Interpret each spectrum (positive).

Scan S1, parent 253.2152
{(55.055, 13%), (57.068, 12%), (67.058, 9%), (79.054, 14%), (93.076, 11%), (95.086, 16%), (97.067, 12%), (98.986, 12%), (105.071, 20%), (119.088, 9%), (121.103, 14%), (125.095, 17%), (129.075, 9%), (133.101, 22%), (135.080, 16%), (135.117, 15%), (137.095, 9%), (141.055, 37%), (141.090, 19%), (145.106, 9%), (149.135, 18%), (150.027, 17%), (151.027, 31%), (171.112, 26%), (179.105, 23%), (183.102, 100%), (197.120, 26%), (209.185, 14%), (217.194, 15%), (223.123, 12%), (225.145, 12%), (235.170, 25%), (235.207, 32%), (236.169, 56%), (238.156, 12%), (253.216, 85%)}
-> Tentative composition C16H29O2+. Elutes at 0.8 min.

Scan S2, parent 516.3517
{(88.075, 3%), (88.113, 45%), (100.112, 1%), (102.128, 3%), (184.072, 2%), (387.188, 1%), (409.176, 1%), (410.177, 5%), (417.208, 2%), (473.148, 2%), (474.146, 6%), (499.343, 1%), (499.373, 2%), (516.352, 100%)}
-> Low-mass fragments fit 102.128 C6H16N+, 88.113 C5H14N+, 88.075 C4H10NO+. Tentative formulas, best first: C27H50NO8+, score 0.15. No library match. Elutes at 0.9 min.

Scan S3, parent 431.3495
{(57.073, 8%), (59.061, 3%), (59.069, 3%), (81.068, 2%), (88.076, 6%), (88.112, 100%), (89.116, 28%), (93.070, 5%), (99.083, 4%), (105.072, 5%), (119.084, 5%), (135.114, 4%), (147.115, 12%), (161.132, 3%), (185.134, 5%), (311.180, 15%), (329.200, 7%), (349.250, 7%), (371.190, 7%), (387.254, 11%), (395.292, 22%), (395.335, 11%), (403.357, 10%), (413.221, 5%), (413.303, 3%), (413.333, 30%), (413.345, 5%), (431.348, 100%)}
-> Low-mass fragments fit 88.112 C5H14N+, 88.076 C4H10NO+. Formula: undetermined. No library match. Elutes at 0.9 min.

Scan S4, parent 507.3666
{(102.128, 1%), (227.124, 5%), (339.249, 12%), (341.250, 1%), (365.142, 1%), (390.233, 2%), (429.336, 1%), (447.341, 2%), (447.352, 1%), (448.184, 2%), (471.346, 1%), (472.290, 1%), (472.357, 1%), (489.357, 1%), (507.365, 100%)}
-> Precursor loses H2O to 489.357. Low-mass fragments fit 102.128 C6H16N+. Formula: undetermined. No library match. Elutes at 1.0 min.

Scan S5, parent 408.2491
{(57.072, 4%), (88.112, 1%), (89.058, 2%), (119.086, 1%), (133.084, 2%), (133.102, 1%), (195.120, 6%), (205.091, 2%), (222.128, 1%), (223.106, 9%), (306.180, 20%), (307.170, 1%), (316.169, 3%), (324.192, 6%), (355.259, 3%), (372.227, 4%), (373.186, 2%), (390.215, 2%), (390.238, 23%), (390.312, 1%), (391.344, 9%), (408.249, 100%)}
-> Tentative composition C21H34N3O5+. Elutes at 1.1 min.
Assigned peaks: m/z 133.102 C10H13+; m/z 222.128 C16H16N+ (C5H18N2O5 lost); m/z 223.106 C11H15N2O3+ (C10H19NO2 lost); m/z 306.180 C16H24N3O3+ (C5H10O2 lost); m/z 372.227 C21H30N3O3+ (2 H2O lost); m/z 390.238 C21H32N3O4+ (H2O lost); m/z 408.249 C21H34N3O5+ precursor

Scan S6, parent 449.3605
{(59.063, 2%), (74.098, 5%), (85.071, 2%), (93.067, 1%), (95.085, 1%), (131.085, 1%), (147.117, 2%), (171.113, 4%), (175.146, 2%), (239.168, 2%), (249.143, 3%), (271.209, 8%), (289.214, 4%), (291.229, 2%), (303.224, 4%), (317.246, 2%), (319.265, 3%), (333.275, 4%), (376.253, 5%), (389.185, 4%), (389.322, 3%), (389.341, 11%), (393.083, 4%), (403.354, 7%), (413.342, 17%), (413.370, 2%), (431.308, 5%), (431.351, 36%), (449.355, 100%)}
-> Precursor loses H2O to 431.351, CH2O2 to 403.354. Low-mass fragments fit 147.117 C11H15+. Formula: undetermined. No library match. Elutes at 1.1 min.

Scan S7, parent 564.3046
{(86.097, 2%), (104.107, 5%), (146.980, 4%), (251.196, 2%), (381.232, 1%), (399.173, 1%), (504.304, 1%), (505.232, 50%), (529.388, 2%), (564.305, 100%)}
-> Tentatively the lipid LPC 20:5 (C28H48NO7P, [M+Na]+). Elutes at 1.1 min.
Assigned peaks: m/z 104.107 C5H14NO+; m/z 505.232 C25H39NaO7P+ (C3H9N lost); m/z 564.305 C28H48NNaO7P+ precursor

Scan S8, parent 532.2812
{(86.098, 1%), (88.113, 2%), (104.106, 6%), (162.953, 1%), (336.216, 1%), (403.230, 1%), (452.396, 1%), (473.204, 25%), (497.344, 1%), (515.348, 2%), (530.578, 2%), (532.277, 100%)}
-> Low-mass fragments fit 104.106 C5H14NO+, 88.113 C5H14N+. Often a marker: 104.106 (choline); isomers are possible. Formula: undetermined. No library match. Elutes at 1.2 min.

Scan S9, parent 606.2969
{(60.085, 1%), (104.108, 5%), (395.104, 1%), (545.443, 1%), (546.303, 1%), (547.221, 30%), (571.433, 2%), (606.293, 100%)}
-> Tentative composition C30H50KNO7P+. This ion alone may not settle the call. Elutes at 1.3 min.
Assigned peaks: m/z 547.221 C27H41KO7P+ (C3H9N lost); m/z 606.293 C30H50KNO7P+ precursor

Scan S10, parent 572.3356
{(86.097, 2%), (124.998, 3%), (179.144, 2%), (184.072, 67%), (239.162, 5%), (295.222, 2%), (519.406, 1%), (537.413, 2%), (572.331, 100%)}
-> Tentative composition C29H51NO8P+. Elutes at 1.3 min.
Assigned peaks: m/z 184.072 C5H15NO4P+; m/z 239.162 C14H23O3+; m/z 572.331 C29H51NO8P+ precursor

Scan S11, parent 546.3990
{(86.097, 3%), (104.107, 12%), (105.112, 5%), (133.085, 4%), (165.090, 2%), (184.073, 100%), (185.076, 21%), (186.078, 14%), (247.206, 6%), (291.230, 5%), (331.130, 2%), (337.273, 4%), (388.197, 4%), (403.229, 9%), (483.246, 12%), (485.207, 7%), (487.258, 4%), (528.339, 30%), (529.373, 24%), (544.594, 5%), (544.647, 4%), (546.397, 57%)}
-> Precursor loses NH3 to 529.373. Low-mass fragments fit 104.107 C5H14NO+. Formula: undetermined. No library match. Elutes at 1.4 min.

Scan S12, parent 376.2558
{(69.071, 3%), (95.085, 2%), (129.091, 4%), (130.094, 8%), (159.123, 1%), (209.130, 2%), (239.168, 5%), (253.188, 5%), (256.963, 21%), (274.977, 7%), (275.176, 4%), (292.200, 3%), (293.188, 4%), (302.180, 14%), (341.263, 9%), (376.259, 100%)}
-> Low-mass fragments fit 129.091 C7H13O2+, 95.085 C7H11+. Formula: undetermined. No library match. Elutes at 1.5 min.

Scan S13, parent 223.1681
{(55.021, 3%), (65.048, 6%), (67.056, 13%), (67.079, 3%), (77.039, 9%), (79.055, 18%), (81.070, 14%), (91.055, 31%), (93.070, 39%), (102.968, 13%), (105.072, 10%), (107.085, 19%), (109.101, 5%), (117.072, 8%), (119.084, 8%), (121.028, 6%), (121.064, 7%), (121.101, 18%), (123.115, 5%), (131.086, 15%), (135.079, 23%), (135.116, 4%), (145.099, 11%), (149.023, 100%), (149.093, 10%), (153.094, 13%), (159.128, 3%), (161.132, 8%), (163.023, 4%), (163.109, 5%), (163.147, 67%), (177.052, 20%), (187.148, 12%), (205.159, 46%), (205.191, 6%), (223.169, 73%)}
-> The ion is C14H23O2+. Elutes at 1.6 min.
Assigned peaks: m/z 77.039 C6H5+ (C8H18O2 lost); m/z 79.055 C6H7+ (C8H16O2 lost); m/z 81.070 C6H9+ (C8H14O2 lost); m/z 91.055 C7H7+ (C7H16O2 lost); m/z 93.070 C7H9+ (C7H14O2 lost); m/z 107.085 C8H11+ (C6H12O2 lost); m/z 109.101 C8H13+ (C6H10O2 lost); m/z 121.064 C8H9O+ (C6H14O lost); m/z 121.101 C9H13+ (C5H10O2 lost); m/z 135.079 C9H11O+ (C5H12O lost); m/z 161.132 C12H17+ (C2H6O2 lost); m/z 163.147 C12H19+ (C2H4O2 lost); m/z 187.148 C14H19+ (2 H2O lost); m/z 205.159 C14H21O+ (H2O lost); m/z 223.169 C14H23O2+ precursor

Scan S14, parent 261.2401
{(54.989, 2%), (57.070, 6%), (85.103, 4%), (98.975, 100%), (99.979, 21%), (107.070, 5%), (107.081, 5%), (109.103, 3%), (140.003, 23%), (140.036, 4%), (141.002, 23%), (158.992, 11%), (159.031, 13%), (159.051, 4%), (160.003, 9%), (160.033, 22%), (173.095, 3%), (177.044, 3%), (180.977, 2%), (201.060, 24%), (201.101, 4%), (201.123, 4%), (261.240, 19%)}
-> Low-mass fragments fit 57.070 C4H9+. Formula: undetermined. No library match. Elutes at 1.6 min.

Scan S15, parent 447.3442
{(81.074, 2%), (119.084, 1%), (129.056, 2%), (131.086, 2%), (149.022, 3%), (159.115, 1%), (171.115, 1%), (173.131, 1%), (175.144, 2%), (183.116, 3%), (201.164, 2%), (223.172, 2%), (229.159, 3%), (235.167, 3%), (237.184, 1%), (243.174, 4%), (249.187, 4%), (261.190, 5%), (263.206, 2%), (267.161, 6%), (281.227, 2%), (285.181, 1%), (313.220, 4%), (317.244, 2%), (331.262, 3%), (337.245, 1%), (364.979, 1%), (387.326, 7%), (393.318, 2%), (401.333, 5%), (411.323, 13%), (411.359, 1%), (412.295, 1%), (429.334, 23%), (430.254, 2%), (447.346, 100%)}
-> Tentative composition C28H47O4+. Elutes at 1.6 min.
Assigned peaks: m/z 131.086 C10H11+; m/z 149.022 C8H5O3+; m/z 173.131 C13H17+; m/z 183.116 C14H15+; m/z 201.164 C15H21+; m/z 229.159 C16H21O+; m/z 235.167 C15H23O2+; m/z 237.184 C15H25O2+; m/z 243.174 C17H23O+; m/z 331.262 C22H35O2+ (C6H12O2 lost); m/z 387.326 C26H43O2+ (C2H4O2 lost); m/z 411.323 C28H43O2+ (2 H2O lost); m/z 429.334 C28H45O3+ (H2O lost); m/z 447.346 C28H47O4+ precursor

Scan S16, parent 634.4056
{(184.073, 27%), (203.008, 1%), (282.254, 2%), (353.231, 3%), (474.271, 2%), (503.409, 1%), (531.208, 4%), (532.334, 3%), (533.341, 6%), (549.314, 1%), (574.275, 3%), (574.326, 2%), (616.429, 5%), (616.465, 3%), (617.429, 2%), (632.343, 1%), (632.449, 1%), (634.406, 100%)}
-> Tentatively the lipid PS 26:0 (C32H62NO10P, [M+H-H2O]+). Elutes at 2.0 min.
Assigned peaks: m/z 184.073 C5H15NO4P+; m/z 353.231 C20H33O5+; m/z 532.334 C31H49O5P+•; m/z 533.341 C31H50O5P+ (CH11NO4 lost); m/z 549.314 C27H50O9P+ (C5H11N lost); m/z 634.406 C32H61NO9P+ precursor

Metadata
Sample origin: Homo sapiens
Preparation in this study: Serum lipid extraction.
Run details: clinical group: benign multiple sclerosis; method: LC-QTOF positive mode; material: serum
Data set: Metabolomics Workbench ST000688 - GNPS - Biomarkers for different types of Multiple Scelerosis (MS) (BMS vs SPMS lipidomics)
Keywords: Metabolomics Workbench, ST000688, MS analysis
